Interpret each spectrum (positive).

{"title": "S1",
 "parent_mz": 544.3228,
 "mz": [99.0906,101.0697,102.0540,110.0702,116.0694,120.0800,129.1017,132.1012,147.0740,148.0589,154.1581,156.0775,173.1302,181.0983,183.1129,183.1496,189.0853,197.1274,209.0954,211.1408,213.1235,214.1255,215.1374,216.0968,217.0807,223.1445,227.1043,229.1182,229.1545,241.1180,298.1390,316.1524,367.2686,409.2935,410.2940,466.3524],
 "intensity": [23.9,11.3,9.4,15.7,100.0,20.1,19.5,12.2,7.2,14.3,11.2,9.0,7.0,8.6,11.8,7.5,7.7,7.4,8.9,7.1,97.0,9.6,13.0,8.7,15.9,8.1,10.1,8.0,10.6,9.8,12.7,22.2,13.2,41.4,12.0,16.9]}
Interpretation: Small ions: 154.1581 C10H20N+, 147.0740 C5H11N2O3+, 116.0694 C5H10NO2+, 102.0540 C4H8NO2+, 101.0697 C4H9N2O+, 99.0906 C5H11N2+. Formula: undetermined. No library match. Eluted at 4.5 min.

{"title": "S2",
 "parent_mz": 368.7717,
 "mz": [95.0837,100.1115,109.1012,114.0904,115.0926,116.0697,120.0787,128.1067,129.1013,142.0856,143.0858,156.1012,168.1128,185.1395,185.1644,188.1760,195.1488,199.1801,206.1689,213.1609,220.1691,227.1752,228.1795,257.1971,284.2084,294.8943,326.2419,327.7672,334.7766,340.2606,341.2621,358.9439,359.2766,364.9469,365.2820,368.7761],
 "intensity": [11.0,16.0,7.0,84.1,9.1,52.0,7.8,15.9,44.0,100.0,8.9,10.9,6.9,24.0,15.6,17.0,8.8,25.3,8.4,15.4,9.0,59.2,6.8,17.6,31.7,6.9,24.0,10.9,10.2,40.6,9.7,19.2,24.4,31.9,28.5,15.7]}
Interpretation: Small ions: 116.0697 C5H10NO2+, 109.1012 C8H13+, 100.1115 C6H14N+. Formula: undetermined. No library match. Eluted at 5.3 min.

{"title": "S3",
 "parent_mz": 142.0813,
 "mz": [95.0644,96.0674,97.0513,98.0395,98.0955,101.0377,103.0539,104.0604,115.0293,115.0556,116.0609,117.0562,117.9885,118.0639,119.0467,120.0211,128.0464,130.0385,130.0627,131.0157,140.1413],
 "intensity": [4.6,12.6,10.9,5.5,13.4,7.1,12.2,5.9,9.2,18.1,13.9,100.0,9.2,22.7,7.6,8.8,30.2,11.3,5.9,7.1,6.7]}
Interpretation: Formula: undetermined. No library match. Eluted at 4.3 min.

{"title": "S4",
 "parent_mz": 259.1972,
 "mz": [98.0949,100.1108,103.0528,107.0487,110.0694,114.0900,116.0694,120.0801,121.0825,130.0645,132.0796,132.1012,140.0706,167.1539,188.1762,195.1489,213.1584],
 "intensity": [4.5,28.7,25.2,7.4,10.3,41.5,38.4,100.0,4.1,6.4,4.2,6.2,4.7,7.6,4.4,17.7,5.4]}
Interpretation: Formula candidates: C13H27N2O3+ (90% of fragment height). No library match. Eluted at 4.0 min.

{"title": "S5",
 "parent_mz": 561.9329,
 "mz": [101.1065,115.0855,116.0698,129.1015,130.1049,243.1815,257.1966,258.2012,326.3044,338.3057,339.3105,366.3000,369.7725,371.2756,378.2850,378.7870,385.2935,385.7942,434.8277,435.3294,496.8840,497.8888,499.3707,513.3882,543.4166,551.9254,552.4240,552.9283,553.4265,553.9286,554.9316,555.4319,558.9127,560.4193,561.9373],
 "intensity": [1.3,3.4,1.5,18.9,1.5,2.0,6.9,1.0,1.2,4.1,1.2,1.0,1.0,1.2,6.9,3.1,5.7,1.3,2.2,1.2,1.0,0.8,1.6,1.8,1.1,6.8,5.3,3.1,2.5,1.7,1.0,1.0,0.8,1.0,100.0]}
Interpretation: Small ions: 116.0698 C5H10NO2+, 115.0855 C5H11N2O+, 101.1065 C5H13N2+. Formula: undetermined. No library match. Eluted at 6.2 min.

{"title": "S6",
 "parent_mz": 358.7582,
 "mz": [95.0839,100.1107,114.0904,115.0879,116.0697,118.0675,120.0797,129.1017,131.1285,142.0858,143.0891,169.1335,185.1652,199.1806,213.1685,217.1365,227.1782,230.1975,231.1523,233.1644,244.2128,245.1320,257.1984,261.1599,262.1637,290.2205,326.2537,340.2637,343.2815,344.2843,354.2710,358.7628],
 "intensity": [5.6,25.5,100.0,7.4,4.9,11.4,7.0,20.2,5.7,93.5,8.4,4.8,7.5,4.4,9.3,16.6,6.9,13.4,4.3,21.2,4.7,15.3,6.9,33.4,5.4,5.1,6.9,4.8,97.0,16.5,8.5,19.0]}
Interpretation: Small ions: 131.1285 C5H15N4+, 100.1107 C6H14N+. Formula: undetermined. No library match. Eluted at 5.3 min.

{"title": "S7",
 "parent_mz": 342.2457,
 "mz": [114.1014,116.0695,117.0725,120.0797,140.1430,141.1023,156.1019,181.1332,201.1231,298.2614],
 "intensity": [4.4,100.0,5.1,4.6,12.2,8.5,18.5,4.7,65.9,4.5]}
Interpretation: Small ions: 140.1430 C9H18N+, 116.0695 C5H10NO2+. Formula: undetermined. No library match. Eluted at 3.7 min.

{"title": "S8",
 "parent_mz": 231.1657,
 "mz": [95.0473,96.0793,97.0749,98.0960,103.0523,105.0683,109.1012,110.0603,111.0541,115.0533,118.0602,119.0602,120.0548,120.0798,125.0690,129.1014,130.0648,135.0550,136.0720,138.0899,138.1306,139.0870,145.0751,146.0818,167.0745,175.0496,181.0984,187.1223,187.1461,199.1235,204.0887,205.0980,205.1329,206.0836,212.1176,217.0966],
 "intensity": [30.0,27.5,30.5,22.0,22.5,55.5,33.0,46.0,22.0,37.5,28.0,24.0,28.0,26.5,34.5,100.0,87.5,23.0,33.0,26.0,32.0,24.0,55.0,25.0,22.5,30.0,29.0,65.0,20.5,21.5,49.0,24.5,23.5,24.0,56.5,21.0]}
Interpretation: Small ions: 98.0960 C6H12N+. Formula: undetermined. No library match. Eluted at 5.3 min.

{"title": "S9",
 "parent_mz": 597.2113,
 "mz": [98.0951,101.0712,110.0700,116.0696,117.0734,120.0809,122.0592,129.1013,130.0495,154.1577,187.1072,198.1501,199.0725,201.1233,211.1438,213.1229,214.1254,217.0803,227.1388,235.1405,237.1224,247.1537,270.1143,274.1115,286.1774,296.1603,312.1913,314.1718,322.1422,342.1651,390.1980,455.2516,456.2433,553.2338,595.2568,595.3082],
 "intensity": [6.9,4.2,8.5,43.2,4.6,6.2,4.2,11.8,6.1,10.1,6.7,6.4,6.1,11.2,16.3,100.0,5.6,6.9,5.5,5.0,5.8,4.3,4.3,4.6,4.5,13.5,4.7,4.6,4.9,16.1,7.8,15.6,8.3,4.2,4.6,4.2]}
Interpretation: Small ions: 154.1577 C10H20N+, 116.0696 C5H10NO2+, 98.0951 C6H12N+. Formula candidates: C22H38N4O13P+ (100% of fragment height). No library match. Eluted at 4.4 min.

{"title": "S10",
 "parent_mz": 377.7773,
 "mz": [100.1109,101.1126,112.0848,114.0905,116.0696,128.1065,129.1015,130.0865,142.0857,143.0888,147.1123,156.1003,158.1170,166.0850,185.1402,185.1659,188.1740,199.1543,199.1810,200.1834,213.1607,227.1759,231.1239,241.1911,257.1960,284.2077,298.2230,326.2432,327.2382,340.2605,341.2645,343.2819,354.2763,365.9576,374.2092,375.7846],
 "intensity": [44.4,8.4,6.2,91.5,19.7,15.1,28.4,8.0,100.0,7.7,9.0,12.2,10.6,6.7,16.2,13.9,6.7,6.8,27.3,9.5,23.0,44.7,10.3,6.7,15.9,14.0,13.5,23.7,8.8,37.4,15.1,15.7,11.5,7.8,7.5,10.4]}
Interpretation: Small ions: 116.0696 C5H10NO2+, 100.1109 C6H14N+. Formula: undetermined. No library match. Eluted at 5.4 min.

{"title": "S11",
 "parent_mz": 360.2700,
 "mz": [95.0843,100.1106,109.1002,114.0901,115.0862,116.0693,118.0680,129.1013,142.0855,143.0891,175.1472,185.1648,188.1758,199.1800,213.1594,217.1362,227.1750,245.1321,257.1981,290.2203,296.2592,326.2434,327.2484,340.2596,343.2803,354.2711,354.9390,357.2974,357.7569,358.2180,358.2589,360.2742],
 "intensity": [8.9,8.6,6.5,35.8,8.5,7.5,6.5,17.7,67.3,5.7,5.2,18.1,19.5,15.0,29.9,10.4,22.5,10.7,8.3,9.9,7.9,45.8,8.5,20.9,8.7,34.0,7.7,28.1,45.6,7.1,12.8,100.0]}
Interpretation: Small ions: 116.0693 C5H10NO2+, 115.0862 C5H11N2O+, 100.1106 C6H14N+. Formula: undetermined. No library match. Eluted at 5.2 min.

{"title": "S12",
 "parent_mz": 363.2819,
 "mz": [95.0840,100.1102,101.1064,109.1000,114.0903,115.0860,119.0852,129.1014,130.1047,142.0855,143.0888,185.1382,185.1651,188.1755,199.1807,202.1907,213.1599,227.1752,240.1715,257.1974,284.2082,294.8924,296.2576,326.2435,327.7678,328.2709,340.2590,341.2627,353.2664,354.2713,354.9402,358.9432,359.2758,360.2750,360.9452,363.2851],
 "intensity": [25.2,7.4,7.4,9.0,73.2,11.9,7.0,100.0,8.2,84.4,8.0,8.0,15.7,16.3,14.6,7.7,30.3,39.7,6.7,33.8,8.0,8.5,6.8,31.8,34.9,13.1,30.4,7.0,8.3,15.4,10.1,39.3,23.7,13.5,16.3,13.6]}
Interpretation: Small ions: 115.0860 C5H11N2O+, 101.1064 C5H13N2+, 100.1102 C6H14N+. Formula: undetermined. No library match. Eluted at 5.2 min.

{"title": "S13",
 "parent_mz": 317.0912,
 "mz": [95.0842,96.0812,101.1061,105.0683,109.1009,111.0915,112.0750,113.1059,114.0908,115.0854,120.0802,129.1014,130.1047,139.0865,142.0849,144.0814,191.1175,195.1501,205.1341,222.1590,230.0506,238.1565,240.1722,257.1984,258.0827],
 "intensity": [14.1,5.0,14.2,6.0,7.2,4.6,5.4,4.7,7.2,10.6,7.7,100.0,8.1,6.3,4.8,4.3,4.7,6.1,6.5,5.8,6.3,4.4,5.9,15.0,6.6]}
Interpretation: Best ion formula, uncertain: C17H14N2NaO3+. Another ion of the same compound would help confirm this. Eluted at 6.2 min.

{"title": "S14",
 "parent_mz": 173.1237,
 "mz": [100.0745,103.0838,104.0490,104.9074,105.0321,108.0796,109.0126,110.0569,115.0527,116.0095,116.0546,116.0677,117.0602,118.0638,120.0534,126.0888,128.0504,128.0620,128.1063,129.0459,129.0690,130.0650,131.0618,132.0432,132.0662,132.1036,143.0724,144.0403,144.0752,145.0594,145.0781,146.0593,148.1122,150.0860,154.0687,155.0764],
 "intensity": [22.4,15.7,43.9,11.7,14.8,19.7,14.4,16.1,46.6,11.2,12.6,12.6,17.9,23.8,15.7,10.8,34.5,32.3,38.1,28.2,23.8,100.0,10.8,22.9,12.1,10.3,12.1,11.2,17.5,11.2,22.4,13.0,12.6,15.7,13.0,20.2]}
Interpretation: Losses from the precursor: C4H8 to 117.0602. Formula: undetermined. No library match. Eluted at 3.8 min.

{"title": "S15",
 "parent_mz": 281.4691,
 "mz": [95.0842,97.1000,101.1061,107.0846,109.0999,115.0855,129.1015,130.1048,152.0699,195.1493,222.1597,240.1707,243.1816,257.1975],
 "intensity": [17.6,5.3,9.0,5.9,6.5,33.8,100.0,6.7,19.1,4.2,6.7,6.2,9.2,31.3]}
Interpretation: Formula: undetermined. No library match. Eluted at 6.3 min.

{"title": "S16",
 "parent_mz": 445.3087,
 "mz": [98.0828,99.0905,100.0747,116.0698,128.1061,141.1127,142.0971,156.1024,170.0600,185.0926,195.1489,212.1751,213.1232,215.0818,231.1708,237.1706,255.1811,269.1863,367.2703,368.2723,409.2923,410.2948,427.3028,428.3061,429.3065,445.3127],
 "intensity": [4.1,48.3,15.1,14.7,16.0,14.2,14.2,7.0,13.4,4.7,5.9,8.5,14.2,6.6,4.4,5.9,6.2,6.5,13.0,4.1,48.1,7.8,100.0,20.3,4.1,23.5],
 "assignment": ["","C5H11N2+","C5H10NO+","C5H10NO2+","C7H14NO+","C6H13N4+","C6H12N3O+","C8H14NO2+","C11H8NO+","C8H13N2O3+","C11H19N2O+","C11H22N3O+","C10H17N2O3+","","","","","","C19H35N4O3+ (loss of CH6N2O2)","","C20H37N6O3+ (loss of 2 H2O)","","C20H39N6O4+ (loss of H2O)","","","precursor"]}
Interpretation: Best ion formula, uncertain: C20H41N6O5+. Another ion of the same compound would help confirm this. (p = 0.83). Eluted at 4.4 min.

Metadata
Source: Photorhabdus or Xenorhabdus
MS platform: impact
Preparation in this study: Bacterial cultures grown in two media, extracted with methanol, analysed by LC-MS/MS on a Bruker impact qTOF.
Method: Bruker impact qTOF LC-MS/MS
Material: bacterial culture extract
Extract: methanol
Dataset: PhotoXeno Thai screen
Tags: Thailand, Bacteria, Xenorhabdus, Photorhabdus
MassIVE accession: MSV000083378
